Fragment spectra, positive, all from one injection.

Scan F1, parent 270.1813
[(60.0447 1) | (60.0559 1) | (70.0653 4) [C4H8N+] | (72.0445 3) [C3H6NO+] | (72.0809 8) [C4H10N+] | (84.0432 3) [C4H6NO+] | (86.0588 1) | (86.0952 1) | (98.0558 4) | (100.0714 1) | (112.0352 9) | (112.0716 2) | (114.0881 28) | (140.0706 58) [C7H10NO2+] | (157.0972 1) | (165.0659 2) | (165.1023 6) [C9H13N2O+] | (166.0863 1) | (183.1128 1) | (192.1133 1) | (193.0972 36) [C10H13N2O2+ (C3H11NO lost)] | (210.1238 2) [C10H16N3O2+ (C3H8O lost)] | (211.1077 6) [C10H15N2O3+ (C3H9N lost)] | (211.1441 3) [C11H19N2O2+ (C2H5NO lost)] | (235.1190 6) | (252.1455 25) [C13H20N2O3+•] | (252.1705 4) [C13H22N3O2+ (H2O lost)] | (270.1812 100) [precursor]]
Best ion formula, uncertain: C13H24N3O3+. This ion alone may not settle the call. Confidence 0.87. Retention time: 2.4 min.

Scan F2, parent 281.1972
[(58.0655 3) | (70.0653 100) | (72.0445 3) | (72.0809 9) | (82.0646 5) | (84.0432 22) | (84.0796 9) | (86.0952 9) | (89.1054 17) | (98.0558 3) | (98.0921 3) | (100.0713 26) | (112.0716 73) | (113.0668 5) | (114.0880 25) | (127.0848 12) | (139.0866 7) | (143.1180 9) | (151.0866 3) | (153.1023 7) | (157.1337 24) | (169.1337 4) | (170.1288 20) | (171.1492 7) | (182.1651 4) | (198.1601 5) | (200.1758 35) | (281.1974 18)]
By mass alone: 72.0809 C4H10N+, 70.0653 C4H8N+. Retention time: 2.4 min.

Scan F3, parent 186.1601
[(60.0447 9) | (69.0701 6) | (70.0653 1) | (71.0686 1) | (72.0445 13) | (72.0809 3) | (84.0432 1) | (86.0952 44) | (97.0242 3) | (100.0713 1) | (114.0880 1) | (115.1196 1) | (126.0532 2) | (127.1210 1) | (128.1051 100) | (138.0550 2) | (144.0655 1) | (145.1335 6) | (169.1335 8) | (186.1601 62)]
C9H20N3O+; most likely C9H19N3O as [M+H]+. No structure assigned. Retention time: 2.4 min.

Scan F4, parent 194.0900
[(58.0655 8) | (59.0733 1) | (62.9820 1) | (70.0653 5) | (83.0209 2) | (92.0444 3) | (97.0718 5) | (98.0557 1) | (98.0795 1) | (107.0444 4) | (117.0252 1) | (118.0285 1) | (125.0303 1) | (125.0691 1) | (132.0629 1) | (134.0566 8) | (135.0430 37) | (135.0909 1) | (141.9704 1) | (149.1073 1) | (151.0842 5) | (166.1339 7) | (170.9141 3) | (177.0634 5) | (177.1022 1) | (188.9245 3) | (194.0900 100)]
C7H13N3NaO2+; most likely C7H13N3O2 as [M+Na]+. No structure assigned. Retention time: 2.7 min.

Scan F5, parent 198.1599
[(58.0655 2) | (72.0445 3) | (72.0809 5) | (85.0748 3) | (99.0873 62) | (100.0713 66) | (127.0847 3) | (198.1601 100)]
The ion is C10H20N3O+. This scan alone may not settle the call. Some main peaks are unassigned, so the spectrum may be mixed. Retention time: 2.3 min.

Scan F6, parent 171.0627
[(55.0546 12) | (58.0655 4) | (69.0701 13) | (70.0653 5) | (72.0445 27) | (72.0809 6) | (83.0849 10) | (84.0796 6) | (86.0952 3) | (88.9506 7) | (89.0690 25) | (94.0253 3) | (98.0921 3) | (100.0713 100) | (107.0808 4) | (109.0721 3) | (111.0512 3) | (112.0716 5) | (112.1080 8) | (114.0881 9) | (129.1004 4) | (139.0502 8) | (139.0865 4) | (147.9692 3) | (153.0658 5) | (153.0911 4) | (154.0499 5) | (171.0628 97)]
Best ion formula, uncertain: C6H12NaO4+. This spectrum alone may not be enough to confirm it. Retention time: 2.6 min.

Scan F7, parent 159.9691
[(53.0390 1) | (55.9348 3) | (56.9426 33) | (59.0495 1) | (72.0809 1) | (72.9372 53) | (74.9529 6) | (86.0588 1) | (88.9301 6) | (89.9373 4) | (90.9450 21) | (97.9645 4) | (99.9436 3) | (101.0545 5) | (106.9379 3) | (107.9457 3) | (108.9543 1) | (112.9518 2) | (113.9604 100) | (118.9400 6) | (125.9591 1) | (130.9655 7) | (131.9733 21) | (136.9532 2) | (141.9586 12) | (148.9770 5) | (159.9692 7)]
Reads as inorganic or metal-containing ion. Confidence 0.80. Retention time: 2.3 min.

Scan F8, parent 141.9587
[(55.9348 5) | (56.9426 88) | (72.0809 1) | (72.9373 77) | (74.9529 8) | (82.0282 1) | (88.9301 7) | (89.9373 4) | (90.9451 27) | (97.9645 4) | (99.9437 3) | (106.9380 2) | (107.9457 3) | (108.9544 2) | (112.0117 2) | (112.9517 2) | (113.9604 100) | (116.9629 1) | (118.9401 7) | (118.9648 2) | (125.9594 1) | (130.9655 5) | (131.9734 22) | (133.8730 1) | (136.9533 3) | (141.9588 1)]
Reads as inorganic or metal-containing ion. Confidence 0.80. Retention time: 2.4 min.

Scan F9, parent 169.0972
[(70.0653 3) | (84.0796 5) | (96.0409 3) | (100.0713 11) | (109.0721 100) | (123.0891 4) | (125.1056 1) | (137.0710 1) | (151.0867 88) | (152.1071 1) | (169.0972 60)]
The ion is C8H13N2O2+. This ion alone may not settle the call. Retention time: 2.4 min.

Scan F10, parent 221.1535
[(55.0546 18) [C4H7+] | (57.0702 42) [C4H9+] | (67.0544 11) [C5H7+] | (69.0701 23) [C5H9+] | (81.0693 17) [C6H9+] | (83.0849 35) [C6H11+] | (90.9740 96) | (93.0665 14) | (107.0808 32) | (109.0608 16) | (109.0972 42) | (111.0764 90) | (119.0830 22) | (121.0622 57) | (121.0985 16) | (133.1003 26) [C10H13+ (C4H8O2 lost)] | (134.1080 13) [C10H14+•] | (135.0795 19) [C9H11O+ (C5H10O lost)] | (135.1159 13) [C10H15+ (C4H6O2 lost)] | (137.0962 46) [C9H13O+ (C5H8O lost)] | (151.0754 11) [C9H11O2+ (C5H10 lost)] | (151.1118 13) [C10H15O+ (C4H6O lost)] | (153.0910 47) [C9H13O2+ (C5H8 lost)] | (165.0910 37) [C10H13O2+ (C4H8 lost)] | (175.1482 61) [C13H19+ (CH2O2 lost)] | (193.1587 72) [C13H21O+ (CO lost)] | (203.1431 14) [C14H19O+ (H2O lost)] | (221.1536 100) [precursor]]
C14H21O2+; most likely C14H20O2 as [M+H]+. No structure assigned. Confidence 0.78. Retention time: 2.4 min.
Candidates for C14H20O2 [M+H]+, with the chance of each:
- 22% 2,6-Di-tert-butyl-1,4-benzoquinone, CC(C)(C)C1=CC(=O)C=C(C(C)(C)C)C1=O
- 7% 3,5-Di-tert-butyl-o-benzoquinone, CC(C)(C)C1=CC(=O)C(=O)C(C(C)(C)C)=C1
- 5% CC(C)(C)C1=CC(=O)C(C(C)(C)C)=CC1=O
- 66% not listed

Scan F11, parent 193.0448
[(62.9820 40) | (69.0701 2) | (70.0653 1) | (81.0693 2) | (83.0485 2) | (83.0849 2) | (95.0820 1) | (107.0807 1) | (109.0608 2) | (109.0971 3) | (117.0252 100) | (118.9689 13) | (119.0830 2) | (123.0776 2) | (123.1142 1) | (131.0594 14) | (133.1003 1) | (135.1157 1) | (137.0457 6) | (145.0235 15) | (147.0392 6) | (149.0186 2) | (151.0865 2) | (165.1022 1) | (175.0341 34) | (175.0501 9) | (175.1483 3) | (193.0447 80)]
Precursor loses H2O to 175.0341. Retention time: 2.6 min.

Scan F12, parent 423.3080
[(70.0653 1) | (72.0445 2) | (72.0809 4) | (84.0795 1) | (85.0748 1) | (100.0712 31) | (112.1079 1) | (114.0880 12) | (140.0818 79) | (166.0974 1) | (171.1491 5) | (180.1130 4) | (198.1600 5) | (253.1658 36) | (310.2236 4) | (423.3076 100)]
By mass alone: 171.1491 C9H19N2O+, 140.0818 C6H10N3O+. Retention time: 2.4 min.

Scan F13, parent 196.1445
[(60.0447 4) [C2H6NO+] | (69.0449 14) [C3H5N2+] | (69.0701 5) [C5H9+] | (70.0653 5) [C4H8N+] | (72.0445 5) [C3H6NO+] | (84.0796 2) [C5H10N+] | (86.0952 23) [C5H12N+] | (97.0718 4) | (98.0557 1) | (99.0873 8) | (100.0713 1) | (110.0560 1) | (111.0875 1) | (125.0691 3) | (126.0725 6) | (128.1051 17) | (136.9312 4) | (137.1074 2) [C8H13N2+ (C2H5NO lost)] | (152.1070 4) [C9H14NO+ (CH4N2 lost)] | (154.0692 1) | (154.1339 1) | (154.9417 7) | (164.0566 2) | (167.1180 1) | (172.9523 8) | (179.1180 1) | (190.9625 2) | (196.1445 100) [precursor]]
Tentatively N-(5-imidazol-1-ylpentyl)acetamide, CC(=O)NCCCCCn1ccnc1 (C10H17N3O, [M+H]+). Confidence 0.66. Retention time: 2.4 min.
Candidates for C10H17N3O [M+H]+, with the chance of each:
- 66% N-(5-imidazol-1-ylpentyl)acetamide, CC(=O)NCCCCCn1ccnc1
- 34% not listed

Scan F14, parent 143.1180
[(55.0546 1) [C4H7+ (C3H8N2O lost)] | (56.9426 3) | (57.9430 1) | (58.0291 2) [C2H4NO+ (C5H11N lost)] | (59.0494 1) [C3H7O+ (C4H8N2 lost)] | (69.0337 1) [C4H5O+ (C3H10N2 lost)] | (69.0701 12) [C5H9+ (C2H6N2O lost)] | (70.0653 3) [C4H8N+ (C3H7NO lost)] | (72.9373 2) | (73.9377 1) | (75.0554 5) [C2H7N2O+ (C5H8 lost)] | (83.0849 1) [C6H11+ (CH4N2O lost)] | (84.0796 5) [C5H10N+ (C2H5NO lost)] | (86.0952 5) [C5H12N+ (C2H3NO lost)] | (87.0534 3) | (91.9454 1) | (97.0969 1) | (98.0921 2) | (99.0873 2) | (111.0876 12) | (113.9602 1) | (114.0881 1) | (114.9608 2) | (114.9636 2) | (118.9648 1) | (125.0214 1) | (139.1227 1) | (143.1179 100) [precursor]]
C7H15N2O+; most likely C7H14N2O as [M+H]+. No structure assigned. Confidence 0.81. Retention time: 2.4 min.

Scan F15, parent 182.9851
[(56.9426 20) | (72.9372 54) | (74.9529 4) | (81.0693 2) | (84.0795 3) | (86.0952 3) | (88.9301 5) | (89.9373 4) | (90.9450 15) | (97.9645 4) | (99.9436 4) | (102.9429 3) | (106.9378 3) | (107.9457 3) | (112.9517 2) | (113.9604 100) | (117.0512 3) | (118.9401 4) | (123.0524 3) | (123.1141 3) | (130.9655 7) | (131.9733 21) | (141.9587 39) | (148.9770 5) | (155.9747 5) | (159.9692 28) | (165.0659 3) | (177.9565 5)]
Reads as inorganic or metal-containing ion. Confidence 0.80. Retention time: 2.3 min.

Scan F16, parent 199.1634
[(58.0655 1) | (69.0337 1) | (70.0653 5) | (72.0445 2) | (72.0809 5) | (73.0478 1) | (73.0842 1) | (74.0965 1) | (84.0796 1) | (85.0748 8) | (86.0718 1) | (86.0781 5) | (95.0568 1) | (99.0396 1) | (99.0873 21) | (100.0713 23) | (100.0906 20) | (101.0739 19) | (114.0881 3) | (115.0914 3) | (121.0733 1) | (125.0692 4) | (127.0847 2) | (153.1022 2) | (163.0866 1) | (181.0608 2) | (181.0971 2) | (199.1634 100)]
Not annotated. Retention time: 2.5 min.

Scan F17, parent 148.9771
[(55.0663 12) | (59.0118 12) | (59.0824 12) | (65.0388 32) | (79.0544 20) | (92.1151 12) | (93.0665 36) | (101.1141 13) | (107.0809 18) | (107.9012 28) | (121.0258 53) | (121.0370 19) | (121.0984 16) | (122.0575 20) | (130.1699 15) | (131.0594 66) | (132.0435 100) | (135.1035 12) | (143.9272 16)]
No annotation. Retention time: 2.5 min.

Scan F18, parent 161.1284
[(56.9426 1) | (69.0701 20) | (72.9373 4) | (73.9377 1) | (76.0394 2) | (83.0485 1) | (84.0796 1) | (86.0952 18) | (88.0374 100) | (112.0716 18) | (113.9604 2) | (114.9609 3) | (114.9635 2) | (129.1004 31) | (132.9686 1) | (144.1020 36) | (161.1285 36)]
Best ion formula, uncertain: C7H17N2O2+. This ion alone may not settle the call. Some main peaks are unassigned, so the spectrum may be mixed. Retention time: 2.3 min.

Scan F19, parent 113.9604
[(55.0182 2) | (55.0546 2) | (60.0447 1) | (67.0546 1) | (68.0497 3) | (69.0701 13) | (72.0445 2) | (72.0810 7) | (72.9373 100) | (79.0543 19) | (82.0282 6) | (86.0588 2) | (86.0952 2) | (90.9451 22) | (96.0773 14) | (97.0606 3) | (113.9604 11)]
No confident match or formula. Retention time: 2.4 min.

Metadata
Species: Caenorhabditis elegans
Acquired on: Q Exactive HF
Run details: genotype: cest-33 mutant; material: spent medium (exo-metabolome); method: positive ion mode
Project: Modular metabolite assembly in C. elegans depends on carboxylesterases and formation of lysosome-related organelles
